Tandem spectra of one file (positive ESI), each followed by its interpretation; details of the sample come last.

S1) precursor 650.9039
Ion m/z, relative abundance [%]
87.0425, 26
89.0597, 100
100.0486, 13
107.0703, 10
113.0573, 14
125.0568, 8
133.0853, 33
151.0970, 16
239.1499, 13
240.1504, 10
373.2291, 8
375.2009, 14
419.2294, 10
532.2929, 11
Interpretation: By mass alone: 107.0703 C4H11O3+, 89.0597 C4H9O2+. Possible markers: 89.0597 (polyethylene glycol unit). Retention time: 42 s.

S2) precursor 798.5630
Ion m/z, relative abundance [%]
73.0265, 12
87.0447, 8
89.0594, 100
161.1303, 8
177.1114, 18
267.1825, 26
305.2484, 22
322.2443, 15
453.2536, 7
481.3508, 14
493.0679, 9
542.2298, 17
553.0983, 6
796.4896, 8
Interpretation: By mass alone: 89.0594 C4H9O2+, 87.0447 C4H7O2+. Possible markers: 89.0594 (polyethylene glycol unit). Retention time: 179 s.

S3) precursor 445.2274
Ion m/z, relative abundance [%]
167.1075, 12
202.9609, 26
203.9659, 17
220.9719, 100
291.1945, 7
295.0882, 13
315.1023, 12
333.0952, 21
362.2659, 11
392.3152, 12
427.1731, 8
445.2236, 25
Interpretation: Tentatively Docusate, CCCCC(CC)COC(=O)CC(C(=O)OCC(CC)CCCC)S(=O)(=O)O (C20H38O7S, [M+Na]+). Likely class: Fatty Acyls. Retention time: 182 s.
Peak formulas, by exact mass: 167.1075: C10H15O2+; 202.9609: C4H4NaO6S+; 220.9719: C4H6NaO7S+; 333.0952: C12H22NaO7S+; 445.2236: C20H38NaO7S+ precursor
Chance of each structure for C20H38O7S [M+Na]+: Docusate, CCCCC(CC)COC(=O)CC(C(=O)OCC(CC)CCCC)S(=O)(=O)O (61%); other (39%)

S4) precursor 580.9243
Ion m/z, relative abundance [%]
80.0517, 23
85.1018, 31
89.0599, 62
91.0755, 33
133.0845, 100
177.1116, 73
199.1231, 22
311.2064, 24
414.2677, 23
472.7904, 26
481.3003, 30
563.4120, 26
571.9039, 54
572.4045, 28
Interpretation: By mass alone: 91.0755 C4H11O2+, 89.0599 C4H9O2+, 85.1018 C6H13+. Possible markers: 89.0599 (polyethylene glycol unit). Retention time: 197 s.

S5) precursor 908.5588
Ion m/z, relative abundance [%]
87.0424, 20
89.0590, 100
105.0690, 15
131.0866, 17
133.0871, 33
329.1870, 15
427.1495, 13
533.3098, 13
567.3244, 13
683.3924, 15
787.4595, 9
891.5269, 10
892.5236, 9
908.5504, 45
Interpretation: By mass alone: 105.0690 C8H9+, 89.0590 C4H9O2+. Possible markers: 89.0590 (polyethylene glycol unit). Retention time: 198 s.

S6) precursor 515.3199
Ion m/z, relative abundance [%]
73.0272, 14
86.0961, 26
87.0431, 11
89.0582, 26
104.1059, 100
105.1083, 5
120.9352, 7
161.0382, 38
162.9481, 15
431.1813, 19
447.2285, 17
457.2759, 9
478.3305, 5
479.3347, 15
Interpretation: By mass alone: 104.1059 C5H14NO+, 87.0431 C4H7O2+, 86.0961 C5H12N+. Possible markers: 104.1059 (choline), 86.0961 (leucine or isoleucine immonium). Retention time: 218 s.

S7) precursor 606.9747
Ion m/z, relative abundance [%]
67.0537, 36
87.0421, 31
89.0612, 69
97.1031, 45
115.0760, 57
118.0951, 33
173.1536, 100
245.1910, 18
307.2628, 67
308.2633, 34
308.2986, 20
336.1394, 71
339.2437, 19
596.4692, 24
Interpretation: By mass alone: 115.0760 C6H11O2+, 67.0537 C5H7+. Retention time: 241 s.

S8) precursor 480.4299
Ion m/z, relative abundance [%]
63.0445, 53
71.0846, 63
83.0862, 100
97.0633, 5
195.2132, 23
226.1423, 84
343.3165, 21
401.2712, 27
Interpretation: By mass alone: 83.0862 C6H11+, 71.0846 C5H11+, 63.0445 C2H7O2+. Retention time: 268 s.

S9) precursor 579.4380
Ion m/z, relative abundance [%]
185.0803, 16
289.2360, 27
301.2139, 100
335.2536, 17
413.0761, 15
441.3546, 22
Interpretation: Ranked ion formulas (unconfirmed): C33H59N2O6+, score 0.09. Retention time: 285 s.

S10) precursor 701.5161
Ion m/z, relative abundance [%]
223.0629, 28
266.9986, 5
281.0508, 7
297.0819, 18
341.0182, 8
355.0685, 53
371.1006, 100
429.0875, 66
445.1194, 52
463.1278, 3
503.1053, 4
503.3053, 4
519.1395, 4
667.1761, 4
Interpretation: Reads as siloxane background ion. Retention time: 296 s.

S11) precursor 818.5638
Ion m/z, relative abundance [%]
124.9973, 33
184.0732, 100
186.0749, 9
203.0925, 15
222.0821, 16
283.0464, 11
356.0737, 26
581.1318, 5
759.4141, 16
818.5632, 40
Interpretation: Tentative composition C43H81NO11P+. Retention time: 340 s.
Peak formulas, by exact mass: 184.0732: C5H15NO4P+; 203.0925: C9H15O5+

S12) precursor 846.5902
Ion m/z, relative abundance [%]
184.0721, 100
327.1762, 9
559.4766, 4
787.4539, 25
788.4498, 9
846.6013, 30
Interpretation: [M+H]+ of C45H84NO11P; a weak lead is CCCCCCCCCCCCCCCCC(=O)OC(COC(=O)CCCCCCC1C(O)CC(=O)C1C=CC(O)CCCCC)COP(=O)([O-])OCC[N+](C)(C)C or something close to it. Retention time: 359 s.
Peak formulas, by exact mass: 184.0721: C5H15NO4P+; 327.1762: C24H23O+

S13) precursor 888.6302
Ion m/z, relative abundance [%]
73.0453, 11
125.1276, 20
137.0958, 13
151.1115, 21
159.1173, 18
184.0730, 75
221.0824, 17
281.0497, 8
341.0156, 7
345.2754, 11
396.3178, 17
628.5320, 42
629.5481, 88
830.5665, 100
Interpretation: By mass alone: 159.1173 C12H15+. Retention time: 359 s.

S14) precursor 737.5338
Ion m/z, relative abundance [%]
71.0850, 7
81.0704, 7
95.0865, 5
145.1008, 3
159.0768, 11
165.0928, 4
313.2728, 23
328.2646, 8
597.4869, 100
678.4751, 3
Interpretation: By mass alone: 95.0865 C7H11+, 81.0704 C6H9+, 71.0850 C5H11+. Retention time: 365 s.

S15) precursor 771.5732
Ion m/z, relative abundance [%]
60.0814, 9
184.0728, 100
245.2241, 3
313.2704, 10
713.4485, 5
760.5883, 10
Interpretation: Tentative composition C42H80N2O8P+. Retention time: 389 s.
Peak formulas, by exact mass: 60.0814: C3H10N+; 184.0728: C5H15NO4P+

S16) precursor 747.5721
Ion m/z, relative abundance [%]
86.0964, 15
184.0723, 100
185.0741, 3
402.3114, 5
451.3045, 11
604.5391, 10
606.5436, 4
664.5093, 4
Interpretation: By mass alone: 86.0964 C5H12N+. Ranked ion formulas (unconfirmed): C40H80N2O8P+, score 0.32. Retention time: 398 s.

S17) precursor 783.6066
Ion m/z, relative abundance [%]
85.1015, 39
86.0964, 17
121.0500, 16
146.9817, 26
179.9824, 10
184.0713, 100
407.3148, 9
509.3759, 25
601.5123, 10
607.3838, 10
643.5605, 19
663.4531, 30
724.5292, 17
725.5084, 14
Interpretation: Tentative composition C44H84N2O7P+. Retention time: 410 s.

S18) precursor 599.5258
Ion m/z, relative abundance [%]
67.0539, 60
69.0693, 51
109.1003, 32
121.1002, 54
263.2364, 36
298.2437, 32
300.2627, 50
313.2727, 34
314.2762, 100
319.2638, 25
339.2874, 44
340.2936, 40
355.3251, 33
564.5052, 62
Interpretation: By mass alone: 69.0693 C5H9+, 67.0539 C5H7+. Retention time: 414 s.

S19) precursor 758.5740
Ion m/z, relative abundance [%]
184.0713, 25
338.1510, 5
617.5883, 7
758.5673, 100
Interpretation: Composition C42H81NO8P+; not identified further. A better scan would help confirm this. Retention time: 427 s.

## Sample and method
Instrument: 6560 Q-TOF LC/MS
Study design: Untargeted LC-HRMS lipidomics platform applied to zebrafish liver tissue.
This injection: run type: pooled QC
Data set: Lipidomics of zebrafish liver tissues
